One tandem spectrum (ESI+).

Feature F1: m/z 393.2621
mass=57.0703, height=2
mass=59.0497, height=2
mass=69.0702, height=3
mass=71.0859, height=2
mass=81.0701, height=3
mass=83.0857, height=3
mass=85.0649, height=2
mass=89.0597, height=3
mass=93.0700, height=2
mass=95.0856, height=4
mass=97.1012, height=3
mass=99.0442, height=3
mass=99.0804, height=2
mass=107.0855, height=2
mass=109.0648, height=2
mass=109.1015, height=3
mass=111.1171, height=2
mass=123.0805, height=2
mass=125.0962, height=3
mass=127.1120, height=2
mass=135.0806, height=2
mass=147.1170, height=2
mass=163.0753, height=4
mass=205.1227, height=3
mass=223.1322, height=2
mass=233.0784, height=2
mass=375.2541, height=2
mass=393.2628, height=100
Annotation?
Best ion formula, uncertain: C23H37O5+. This scan alone may not settle the call. It comes off at 3.9 min.
Peak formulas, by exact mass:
- 393.2628 C23H37O5+ (precursor)
- 375.2541 C23H35O4+ loss of H2O
- 223.1322 C13H19O3+ loss of C10H18O2
- 205.1227 C13H17O2+ loss of C10H20O3
- 163.0753 C10H11O2+
- 147.1170 C11H15+
- 135.0806 C9H11O+
- 127.1120 C8H15O+
- 111.1171 C8H15+
- 109.1015 C8H13+
- 109.0648 C7H9O+
- 107.0855 C8H11+
- 99.0804 C6H11O+
- 99.0442 C5H7O2+
- 97.1012 C7H13+
- 95.0856 C7H11+
- 93.0700 C7H9+
- 85.0649 C5H9O+
- 83.0857 C6H11+
- 81.0701 C6H9+
- 71.0859 C5H11+
- 69.0702 C5H9+
- 59.0497 C3H7O+
- 57.0703 C4H9+

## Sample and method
Organism or sample type: Homo sapiens
Instrument: Q Exactive
Study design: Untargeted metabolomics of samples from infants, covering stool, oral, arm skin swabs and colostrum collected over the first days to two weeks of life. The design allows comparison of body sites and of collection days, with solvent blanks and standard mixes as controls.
This injection: material: arm skin swab; method: C18 reverse phase, positive ESI, Q Exactive; extract: ethanol-water (9:1); time: day 14
